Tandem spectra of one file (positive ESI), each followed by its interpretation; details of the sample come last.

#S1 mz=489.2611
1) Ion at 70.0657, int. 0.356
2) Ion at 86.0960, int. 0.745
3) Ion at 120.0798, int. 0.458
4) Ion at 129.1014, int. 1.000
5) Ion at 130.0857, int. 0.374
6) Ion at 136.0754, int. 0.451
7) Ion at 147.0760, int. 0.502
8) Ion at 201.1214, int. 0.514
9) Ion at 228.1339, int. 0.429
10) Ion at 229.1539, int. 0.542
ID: Fragments with one fitting formula: 147.0760 C5H11N2O3+, 136.0754 C8H10NO+, 130.0857 C6H12NO2+, 86.0960 C5H12N+, 70.0657 C4H8N+. Commonly read as 136.0754 (tyrosine immonium), 86.0960 (leucine or isoleucine immonium), 70.0657 (proline immonium), though other structures fit. No formula scored well. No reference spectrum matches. RT = 3.7 min

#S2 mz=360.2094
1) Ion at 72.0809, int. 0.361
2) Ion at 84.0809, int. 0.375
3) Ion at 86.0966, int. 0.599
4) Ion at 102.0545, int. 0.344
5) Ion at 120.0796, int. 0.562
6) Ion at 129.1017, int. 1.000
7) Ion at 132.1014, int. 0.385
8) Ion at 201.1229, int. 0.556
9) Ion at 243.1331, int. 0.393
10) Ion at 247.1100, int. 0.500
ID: Fragments with one fitting formula: 132.1014 C6H14NO2+, 102.0545 C4H8NO2+, 86.0966 C5H12N+, 84.0809 C5H10N+, 72.0809 C4H10N+. Commonly read as 86.0966 (leucine or isoleucine immonium), 84.0809 (lysine or pipecolate immonium), though other structures fit. No formula scored well. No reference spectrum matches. RT = 3.8 min

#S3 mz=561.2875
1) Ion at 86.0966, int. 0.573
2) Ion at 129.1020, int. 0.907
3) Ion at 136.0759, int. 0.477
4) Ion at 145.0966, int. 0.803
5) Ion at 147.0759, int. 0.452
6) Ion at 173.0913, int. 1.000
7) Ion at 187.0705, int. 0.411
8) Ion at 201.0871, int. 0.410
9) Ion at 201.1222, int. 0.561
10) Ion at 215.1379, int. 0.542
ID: Fragments with one fitting formula: 173.0913 C7H13N2O3+, 147.0759 C5H11N2O3+, 145.0966 C6H13N2O2+, 136.0759 C8H10NO+, 86.0966 C5H12N+. Commonly read as 136.0759 (tyrosine immonium), 86.0966 (leucine or isoleucine immonium), though other structures fit. No formula scored well. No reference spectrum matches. RT = 3.6 min

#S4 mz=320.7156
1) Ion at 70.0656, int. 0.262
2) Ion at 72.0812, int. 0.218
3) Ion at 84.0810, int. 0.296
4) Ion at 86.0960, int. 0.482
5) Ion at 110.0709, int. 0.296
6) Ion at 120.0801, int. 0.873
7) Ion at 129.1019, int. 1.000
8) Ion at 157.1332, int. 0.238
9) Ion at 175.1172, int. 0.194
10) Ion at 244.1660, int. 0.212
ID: Fragments with one fitting formula: 86.0960 C5H12N+, 84.0810 C5H10N+, 72.0812 C4H10N+, 70.0656 C4H8N+. Commonly read as 86.0960 (leucine or isoleucine immonium), 84.0810 (lysine or pipecolate immonium), 70.0656 (proline immonium), though other structures fit. No formula scored well. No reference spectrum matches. RT = 3.9 min

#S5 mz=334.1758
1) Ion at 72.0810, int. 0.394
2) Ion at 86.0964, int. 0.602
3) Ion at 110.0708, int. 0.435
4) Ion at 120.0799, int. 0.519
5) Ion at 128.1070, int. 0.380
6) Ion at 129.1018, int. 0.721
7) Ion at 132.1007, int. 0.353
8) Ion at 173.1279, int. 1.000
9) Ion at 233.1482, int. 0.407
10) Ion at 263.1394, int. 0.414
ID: [M+H]+ of C17H23N3O4; a weak lead is Ala-Pro-Phe, CC(N)C(=O)N1CCCC1C(=O)NC(Cc1ccccc1)C(=O)O or something close to it. RT = 3.8 min.
Assigned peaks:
  72.0810 C4H10N+
  86.0964 C5H12N+
  110.0708 C5H8N3+
  128.1070 C7H14NO+
  132.1007 C6H14NO2+
  173.1279 C8H17N2O2+
  263.1394 C17H17N3+•
Possible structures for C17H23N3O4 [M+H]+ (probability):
  Ala-Pro-Phe, CC(N)C(=O)N1CCCC1C(=O)NC(Cc1ccccc1)C(=O)O (0.35)
  Ala-Phe-Pro, CC(N)C(=O)NC(Cc1ccccc1)C(=O)N1CCCC1C(=O)O (0.04)
  not listed (0.61)

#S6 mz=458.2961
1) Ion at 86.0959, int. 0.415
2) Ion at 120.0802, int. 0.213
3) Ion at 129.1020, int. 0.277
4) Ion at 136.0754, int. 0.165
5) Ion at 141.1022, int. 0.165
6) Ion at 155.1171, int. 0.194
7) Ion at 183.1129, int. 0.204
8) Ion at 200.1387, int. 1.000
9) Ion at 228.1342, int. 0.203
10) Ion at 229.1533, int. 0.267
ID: C21H40N5O6+; most likely C21H39N5O6 as [M+H]+. No structure assigned. RT = 4.2 min.
Assigned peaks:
  86.0959 C5H12N+
  136.0754 C8H10NO+
  141.1022 C7H13N2O+
  155.1171 C8H15N2O+
  183.1129 C9H15N2O2+
  200.1387 C9H18N3O2+
  228.1342 C10H18N3O3+
  229.1533 C11H21N2O3+

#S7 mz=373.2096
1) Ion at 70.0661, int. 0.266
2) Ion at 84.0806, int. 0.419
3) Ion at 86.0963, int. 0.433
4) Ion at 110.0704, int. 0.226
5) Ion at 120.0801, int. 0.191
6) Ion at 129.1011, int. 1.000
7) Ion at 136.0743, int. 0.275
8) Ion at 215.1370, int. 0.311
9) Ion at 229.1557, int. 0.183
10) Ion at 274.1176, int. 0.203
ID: Fragments with one fitting formula: 110.0704 C5H8N3+, 86.0963 C5H12N+, 84.0806 C5H10N+. Commonly read as 110.0704 (histidine immonium), 86.0963 (leucine or isoleucine immonium), 84.0806 (lysine or pipecolate immonium), though other structures fit. No formula scored well. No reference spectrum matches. RT = 3.6 min

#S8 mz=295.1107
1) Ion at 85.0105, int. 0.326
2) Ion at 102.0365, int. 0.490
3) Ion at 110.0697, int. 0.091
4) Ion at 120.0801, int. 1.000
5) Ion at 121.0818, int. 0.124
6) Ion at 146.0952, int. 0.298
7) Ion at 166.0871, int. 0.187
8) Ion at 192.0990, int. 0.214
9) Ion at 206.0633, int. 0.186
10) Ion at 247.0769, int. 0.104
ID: C14H19N2O3S+; most likely C14H18N2O3S as [M+H]+. No structure assigned. Likely class: Carboxylic acids and derivatives. RT = 4.3 min.
Assigned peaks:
  85.0105 C4H5S+
  102.0365 C4H8NS+
  146.0952 C10H12N+
  206.0633 C11H12NOS+
Possible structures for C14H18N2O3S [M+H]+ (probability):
  CC1NC(C(=O)NC(Cc2ccccc2)C(=O)O)CS1 (0.20)
  not listed (0.80)

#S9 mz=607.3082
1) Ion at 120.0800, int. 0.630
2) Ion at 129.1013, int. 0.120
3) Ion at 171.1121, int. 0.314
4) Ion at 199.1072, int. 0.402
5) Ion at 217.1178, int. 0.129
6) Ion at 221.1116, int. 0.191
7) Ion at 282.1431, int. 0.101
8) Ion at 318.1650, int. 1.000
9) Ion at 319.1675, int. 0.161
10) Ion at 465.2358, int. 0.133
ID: No formula scored well. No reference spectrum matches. RT = 3.9 min

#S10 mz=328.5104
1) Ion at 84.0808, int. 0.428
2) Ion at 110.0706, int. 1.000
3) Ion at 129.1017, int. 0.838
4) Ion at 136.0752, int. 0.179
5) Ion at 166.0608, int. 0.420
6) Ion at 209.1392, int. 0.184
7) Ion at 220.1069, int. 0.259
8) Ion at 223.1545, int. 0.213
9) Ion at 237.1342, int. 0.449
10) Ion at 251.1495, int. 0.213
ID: Fragments with one fitting formula: 110.0706 C5H8N3+, 84.0808 C5H10N+. Commonly read as 110.0706 (histidine immonium), 84.0808 (lysine or pipecolate immonium), though other structures fit. No formula scored well. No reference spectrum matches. RT = 3.5 min

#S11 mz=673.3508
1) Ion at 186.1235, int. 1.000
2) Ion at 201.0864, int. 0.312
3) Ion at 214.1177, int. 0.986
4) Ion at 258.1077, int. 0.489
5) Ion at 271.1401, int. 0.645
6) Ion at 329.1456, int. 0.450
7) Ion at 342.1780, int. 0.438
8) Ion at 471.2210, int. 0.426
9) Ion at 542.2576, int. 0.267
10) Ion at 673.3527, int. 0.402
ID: No formula scored well. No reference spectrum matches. RT = 3.9 min

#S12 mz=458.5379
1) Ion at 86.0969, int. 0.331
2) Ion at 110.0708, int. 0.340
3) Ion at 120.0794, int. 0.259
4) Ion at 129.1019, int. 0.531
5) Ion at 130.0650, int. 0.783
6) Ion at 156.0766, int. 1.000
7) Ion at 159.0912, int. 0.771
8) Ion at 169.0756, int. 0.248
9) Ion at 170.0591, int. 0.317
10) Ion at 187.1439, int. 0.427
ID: Fragments with one fitting formula: 159.0912 C10H11N2+, 130.0650 C9H8N+, 86.0969 C5H12N+. Commonly read as 159.0912 (tryptophan immonium), 130.0650 (indole methylene), 86.0969 (leucine or isoleucine immonium), though other structures fit. No formula scored well. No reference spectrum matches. RT = 4.4 min

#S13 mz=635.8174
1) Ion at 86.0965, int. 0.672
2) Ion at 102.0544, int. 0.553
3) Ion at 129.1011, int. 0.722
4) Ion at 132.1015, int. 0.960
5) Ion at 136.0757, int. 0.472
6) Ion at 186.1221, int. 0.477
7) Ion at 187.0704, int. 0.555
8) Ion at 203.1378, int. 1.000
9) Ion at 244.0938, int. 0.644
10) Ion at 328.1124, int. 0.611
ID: Fragments with one fitting formula: 136.0757 C8H10NO+, 132.1015 C6H14NO2+, 102.0544 C4H8NO2+, 86.0965 C5H12N+. Commonly read as 136.0757 (tyrosine immonium), 86.0965 (leucine or isoleucine immonium), though other structures fit. No formula scored well. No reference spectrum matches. RT = 3.9 min

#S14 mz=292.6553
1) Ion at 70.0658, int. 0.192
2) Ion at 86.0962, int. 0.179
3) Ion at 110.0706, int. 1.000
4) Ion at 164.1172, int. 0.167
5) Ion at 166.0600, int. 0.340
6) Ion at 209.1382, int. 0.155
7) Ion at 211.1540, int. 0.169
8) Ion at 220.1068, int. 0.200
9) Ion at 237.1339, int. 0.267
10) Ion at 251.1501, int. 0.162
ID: Fragments with one fitting formula: 86.0962 C5H12N+. Commonly read as 86.0962 (leucine or isoleucine immonium), though other structures fit. No formula scored well. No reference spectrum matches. RT = 3.5 min

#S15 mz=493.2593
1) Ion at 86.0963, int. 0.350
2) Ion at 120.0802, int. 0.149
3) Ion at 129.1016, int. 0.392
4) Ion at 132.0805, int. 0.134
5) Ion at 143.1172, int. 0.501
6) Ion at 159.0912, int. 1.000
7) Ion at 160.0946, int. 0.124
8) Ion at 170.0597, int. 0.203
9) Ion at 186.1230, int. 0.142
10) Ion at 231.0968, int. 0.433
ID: Fragments with one fitting formula: 159.0912 C10H11N2+, 132.0805 C9H10N+, 86.0963 C5H12N+. Commonly read as 159.0912 (tryptophan immonium), 86.0963 (leucine or isoleucine immonium), though other structures fit. No formula scored well. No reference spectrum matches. RT = 4.0 min

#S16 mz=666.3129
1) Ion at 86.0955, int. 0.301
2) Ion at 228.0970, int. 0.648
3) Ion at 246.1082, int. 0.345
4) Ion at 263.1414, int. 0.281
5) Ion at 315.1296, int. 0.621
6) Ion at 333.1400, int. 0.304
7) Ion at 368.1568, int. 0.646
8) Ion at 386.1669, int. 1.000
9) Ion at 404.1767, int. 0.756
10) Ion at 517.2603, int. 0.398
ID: Fragments with one fitting formula: 86.0955 C5H12N+. Commonly read as 86.0955 (leucine or isoleucine immonium), though other structures fit. No formula scored well. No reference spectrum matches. RT = 3.8 min

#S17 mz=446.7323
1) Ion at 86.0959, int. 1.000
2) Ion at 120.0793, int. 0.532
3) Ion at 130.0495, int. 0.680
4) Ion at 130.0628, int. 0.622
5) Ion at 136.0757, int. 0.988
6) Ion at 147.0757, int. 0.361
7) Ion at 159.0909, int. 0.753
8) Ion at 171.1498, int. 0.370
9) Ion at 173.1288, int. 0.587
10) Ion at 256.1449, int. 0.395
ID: Fragments with one fitting formula: 159.0909 C10H11N2+, 147.0757 C5H11N2O3+, 136.0757 C8H10NO+, 130.0495 C5H8NO3+, 86.0959 C5H12N+. Commonly read as 159.0909 (tryptophan immonium), 136.0757 (tyrosine immonium), 86.0959 (leucine or isoleucine immonium), though other structures fit. No formula scored well. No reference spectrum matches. RT = 4.4 min

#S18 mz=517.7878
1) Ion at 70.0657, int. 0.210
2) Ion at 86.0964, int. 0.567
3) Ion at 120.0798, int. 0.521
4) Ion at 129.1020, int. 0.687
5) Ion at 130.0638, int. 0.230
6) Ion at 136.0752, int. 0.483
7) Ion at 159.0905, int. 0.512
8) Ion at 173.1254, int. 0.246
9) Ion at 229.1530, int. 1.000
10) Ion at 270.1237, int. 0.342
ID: Fragments with one fitting formula: 159.0905 C10H11N2+, 136.0752 C8H10NO+, 130.0638 C9H8N+, 86.0964 C5H12N+, 70.0657 C4H8N+. Commonly read as 159.0905 (tryptophan immonium), 136.0752 (tyrosine immonium), 130.0638 (indole methylene), though other structures fit. No formula scored well. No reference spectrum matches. RT = 4.4 min

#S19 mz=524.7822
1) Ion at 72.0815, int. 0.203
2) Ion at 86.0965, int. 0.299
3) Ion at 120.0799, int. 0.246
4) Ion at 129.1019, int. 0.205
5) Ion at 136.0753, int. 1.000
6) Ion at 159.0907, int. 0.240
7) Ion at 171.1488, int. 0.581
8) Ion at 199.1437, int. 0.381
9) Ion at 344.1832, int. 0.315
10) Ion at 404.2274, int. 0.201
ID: Fragments with one fitting formula: 171.1488 C9H19N2O+, 159.0907 C10H11N2+, 136.0753 C8H10NO+, 86.0965 C5H12N+. Commonly read as 159.0907 (tryptophan immonium), 136.0753 (tyrosine immonium), 86.0965 (leucine or isoleucine immonium), though other structures fit. No formula scored well. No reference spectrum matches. RT = 4.1 min

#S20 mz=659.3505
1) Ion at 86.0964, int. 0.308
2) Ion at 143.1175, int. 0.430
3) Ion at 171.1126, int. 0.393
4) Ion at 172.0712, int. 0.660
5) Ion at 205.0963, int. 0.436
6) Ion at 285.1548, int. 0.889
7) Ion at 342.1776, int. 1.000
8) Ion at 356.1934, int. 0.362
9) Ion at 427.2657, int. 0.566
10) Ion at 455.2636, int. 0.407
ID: Fragments with one fitting formula: 143.1175 C7H15N2O+, 86.0964 C5H12N+. Commonly read as 86.0964 (leucine or isoleucine immonium), though other structures fit. No formula scored well. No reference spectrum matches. RT = 4.4 min

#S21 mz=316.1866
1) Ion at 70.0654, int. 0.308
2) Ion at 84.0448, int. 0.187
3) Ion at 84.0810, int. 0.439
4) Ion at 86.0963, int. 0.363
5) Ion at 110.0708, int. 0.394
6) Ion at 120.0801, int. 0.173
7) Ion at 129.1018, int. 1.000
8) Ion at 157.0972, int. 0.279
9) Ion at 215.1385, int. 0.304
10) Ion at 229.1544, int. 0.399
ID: C14H26N3O5+; most likely C14H25N3O5 as [M+H]+. No structure assigned. RT = 3.5 min.
Assigned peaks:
  70.0654 C4H8N+
  84.0448 C4H6NO+
  84.0810 C5H10N+
  86.0963 C5H12N+
  110.0708 C5H8N3+
  157.0972 C7H13N2O2+
  215.1385 C10H19N2O3+
  229.1544 C11H21N2O3+

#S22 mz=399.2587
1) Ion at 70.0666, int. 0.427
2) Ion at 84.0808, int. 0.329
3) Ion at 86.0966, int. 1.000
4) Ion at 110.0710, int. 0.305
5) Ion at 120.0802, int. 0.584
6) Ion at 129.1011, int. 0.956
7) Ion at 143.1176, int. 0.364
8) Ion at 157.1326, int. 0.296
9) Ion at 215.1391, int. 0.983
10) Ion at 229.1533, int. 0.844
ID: C19H35N4O5+; most likely C19H34N4O5 as [M+H]+. No structure assigned. Likely class: Polypeptides. This scan alone may not settle the call. RT = 3.9 min.
Assigned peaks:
  84.0808 C5H10N+
  86.0966 C5H12N+
  110.0710 C5H8N3+
  143.1176 C7H15N2O+
  157.1326 C8H17N2O+
  215.1391 C10H19N2O3+
  229.1533 C11H21N2O3+
Possible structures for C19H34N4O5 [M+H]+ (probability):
  CCC(C)C(NC(=O)C(C)N)C(=O)N1CCCC1C(=O)NC(C(=O)O)C(C)C (in silico) (0.06)
  CC(C)CC(NC(=O)C(C)N)C(=O)N1CCCC1C(=O)NC(C(=O)O)C(C)C (in silico) (0.05)
  not listed (0.89)

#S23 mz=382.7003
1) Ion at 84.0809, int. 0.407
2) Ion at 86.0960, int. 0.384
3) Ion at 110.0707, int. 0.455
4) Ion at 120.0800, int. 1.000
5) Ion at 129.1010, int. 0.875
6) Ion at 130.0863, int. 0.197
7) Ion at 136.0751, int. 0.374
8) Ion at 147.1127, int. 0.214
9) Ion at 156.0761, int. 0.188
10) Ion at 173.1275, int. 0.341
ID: Fragments with one fitting formula: 130.0863 C6H12NO2+, 110.0707 C5H8N3+, 86.0960 C5H12N+, 84.0809 C5H10N+. Commonly read as 110.0707 (histidine immonium), 86.0960 (leucine or isoleucine immonium), 84.0809 (lysine or pipecolate immonium), though other structures fit. No formula scored well. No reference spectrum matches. RT = 3.7 min

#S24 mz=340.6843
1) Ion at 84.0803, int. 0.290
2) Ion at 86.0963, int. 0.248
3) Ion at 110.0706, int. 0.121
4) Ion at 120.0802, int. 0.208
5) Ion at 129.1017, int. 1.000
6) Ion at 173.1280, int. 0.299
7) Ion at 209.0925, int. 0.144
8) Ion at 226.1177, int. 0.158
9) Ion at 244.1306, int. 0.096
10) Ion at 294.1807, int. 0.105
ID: Fragments with one fitting formula: 110.0706 C5H8N3+, 86.0963 C5H12N+, 84.0803 C5H10N+. Commonly read as 86.0963 (leucine or isoleucine immonium), 84.0803 (lysine or pipecolate immonium), though other structures fit. No formula scored well. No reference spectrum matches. RT = 3.8 min

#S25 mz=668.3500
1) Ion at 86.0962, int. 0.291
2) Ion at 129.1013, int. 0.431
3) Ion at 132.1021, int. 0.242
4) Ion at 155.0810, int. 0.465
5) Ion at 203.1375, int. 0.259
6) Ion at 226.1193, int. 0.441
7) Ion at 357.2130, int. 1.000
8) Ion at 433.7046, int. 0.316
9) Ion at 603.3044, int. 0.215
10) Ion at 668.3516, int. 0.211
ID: Fragments with one fitting formula: 155.0810 C7H11N2O2+, 132.1021 C6H14NO2+, 86.0962 C5H12N+. Commonly read as 86.0962 (leucine or isoleucine immonium), though other structures fit. No formula scored well. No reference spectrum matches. RT = 4.0 min

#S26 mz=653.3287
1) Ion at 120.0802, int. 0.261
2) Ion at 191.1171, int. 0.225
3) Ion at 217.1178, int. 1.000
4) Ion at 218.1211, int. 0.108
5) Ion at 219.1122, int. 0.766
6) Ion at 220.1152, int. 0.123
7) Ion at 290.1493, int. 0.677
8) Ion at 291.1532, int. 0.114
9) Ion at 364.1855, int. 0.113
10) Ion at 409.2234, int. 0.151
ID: C33H45N6O8+; most likely C33H44N6O8 as [M+H]+. No structure assigned. RT = 4.3 min.
Assigned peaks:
  191.1171 C11H15N2O+
  219.1122 C12H15N2O2+
  290.1493 C15H20N3O3+
  364.1855 C18H26N3O5+

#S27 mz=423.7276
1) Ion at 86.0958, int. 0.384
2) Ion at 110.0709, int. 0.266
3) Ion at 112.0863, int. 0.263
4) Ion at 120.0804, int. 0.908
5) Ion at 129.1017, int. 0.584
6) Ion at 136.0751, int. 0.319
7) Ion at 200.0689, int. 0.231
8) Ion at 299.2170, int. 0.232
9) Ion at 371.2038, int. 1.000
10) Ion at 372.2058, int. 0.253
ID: Fragments with one fitting formula: 112.0863 C5H10N3+, 86.0958 C5H12N+. Commonly read as 86.0958 (leucine or isoleucine immonium), though other structures fit. No formula scored well. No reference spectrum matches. RT = 4.0 min

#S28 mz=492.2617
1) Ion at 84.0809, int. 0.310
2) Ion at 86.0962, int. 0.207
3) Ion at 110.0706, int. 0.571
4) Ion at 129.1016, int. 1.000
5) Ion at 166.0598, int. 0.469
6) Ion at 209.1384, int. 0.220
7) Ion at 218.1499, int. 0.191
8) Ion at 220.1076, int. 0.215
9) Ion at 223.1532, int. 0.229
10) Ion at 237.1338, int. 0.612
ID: Fragments with one fitting formula: 110.0706 C5H8N3+, 86.0962 C5H12N+, 84.0809 C5H10N+. Commonly read as 110.0706 (histidine immonium), 86.0962 (leucine or isoleucine immonium), 84.0809 (lysine or pipecolate immonium), though other structures fit. No formula scored well. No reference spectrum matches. RT = 3.5 min

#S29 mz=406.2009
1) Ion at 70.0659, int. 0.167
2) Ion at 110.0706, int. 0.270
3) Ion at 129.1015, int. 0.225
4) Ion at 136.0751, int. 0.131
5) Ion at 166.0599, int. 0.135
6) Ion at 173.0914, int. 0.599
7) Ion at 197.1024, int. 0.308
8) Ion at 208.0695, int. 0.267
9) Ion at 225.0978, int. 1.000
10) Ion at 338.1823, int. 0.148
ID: Fragments with one fitting formula: 173.0914 C7H13N2O3+, 136.0751 C8H10NO+, 110.0706 C5H8N3+. Commonly read as 110.0706 (histidine immonium), though other structures fit. No formula scored well. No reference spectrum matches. RT = 3.5 min

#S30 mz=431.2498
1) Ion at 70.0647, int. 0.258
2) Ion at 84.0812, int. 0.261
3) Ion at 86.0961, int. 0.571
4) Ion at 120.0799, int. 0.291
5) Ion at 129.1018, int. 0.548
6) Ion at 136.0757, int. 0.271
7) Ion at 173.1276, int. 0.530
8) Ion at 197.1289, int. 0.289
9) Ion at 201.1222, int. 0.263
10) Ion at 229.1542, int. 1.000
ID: C19H35N4O7+; most likely C19H34N4O7 as [M+H]+. No structure assigned. This scan alone may not settle the call. RT = 3.9 min.
Assigned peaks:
  70.0647 C4H8N+
  84.0812 C5H10N+
  86.0961 C5H12N+
  136.0757 C8H10NO+
  173.1276 C8H17N2O2+
  201.1222 C9H17N2O3+
  229.1542 C11H21N2O3+

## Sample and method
Source: Rattus norvegicus
Instrument: impact
Run details: method: C18 reversed-phase UHPLC, positive mode, Bruker maXis Impact; material: cecal content
